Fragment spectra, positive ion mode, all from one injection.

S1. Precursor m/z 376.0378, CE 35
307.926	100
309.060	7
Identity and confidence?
Tentative composition C15H17Cl3N3O2+. This scan alone may not settle the call. Much of the strong signal is not assigned to this ion. Observed at 57.0 min.

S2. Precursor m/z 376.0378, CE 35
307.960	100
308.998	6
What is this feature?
Tentative composition C15H17Cl3N3O2+. This scan alone may not settle the call. Much of the strong signal is not assigned to this ion. Observed at 56.9 min.

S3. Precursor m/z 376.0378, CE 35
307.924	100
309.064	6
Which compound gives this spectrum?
Tentative composition C15H17Cl3N3O2+. This scan alone may not settle the call. Much of the strong signal is not assigned to this ion. Observed at 57.0 min.

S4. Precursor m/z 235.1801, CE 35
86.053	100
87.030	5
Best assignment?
Tentative composition C14H23N2O+. Much of the strong signal is not assigned to this ion. Observed at 56.9 min.

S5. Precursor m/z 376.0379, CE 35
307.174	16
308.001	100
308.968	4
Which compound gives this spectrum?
Likely Prochloraz, CCCN(CCOc1c(Cl)cc(Cl)cc1Cl)C(=O)n1ccnc1 (C15H16Cl3N3O2, [M+H]+). Observed at 56.8 min.
Chance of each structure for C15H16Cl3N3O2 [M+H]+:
  0.82 Prochloraz, CCCN(CCOc1c(Cl)cc(Cl)cc1Cl)C(=O)n1ccnc1
  0.03 CC(C)N(CCOc1c(Cl)cc(Cl)cc1Cl)C(=O)n1ccnc1
  0.15 none of these

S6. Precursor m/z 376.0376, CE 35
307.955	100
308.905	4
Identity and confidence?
Tentative composition C15H17Cl3N3O2+. This scan alone may not settle the call. Much of the strong signal is not assigned to this ion. Observed at 56.9 min.

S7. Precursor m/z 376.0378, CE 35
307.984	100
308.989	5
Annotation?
Tentative composition C15H17Cl3N3O2+. This scan alone may not settle the call. Much of the strong signal is not assigned to this ion. Observed at 57.0 min.

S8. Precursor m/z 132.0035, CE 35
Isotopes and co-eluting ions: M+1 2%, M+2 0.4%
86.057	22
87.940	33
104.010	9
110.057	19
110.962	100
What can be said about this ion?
Likely inorganic or metal-containing ion. This scan alone may not settle the call. Observed at 56.9 min.

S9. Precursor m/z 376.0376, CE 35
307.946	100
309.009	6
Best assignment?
Tentative composition C15H17Cl3N3O2+. This scan alone may not settle the call. Much of the strong signal is not assigned to this ion. Observed at 56.9 min.

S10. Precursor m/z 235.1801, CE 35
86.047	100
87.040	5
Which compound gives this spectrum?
Tentative composition C14H23N2O+. Observed at 57.0 min.

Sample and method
Organism listed for the study: Cucurbita maxima
Mass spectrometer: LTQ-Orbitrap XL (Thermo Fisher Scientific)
This injection: isolate: KDRI2022_SE67_CM0001; treatment: raw; organism: Cucurbita maxima
Study: LC-MS analysis of boiled squash
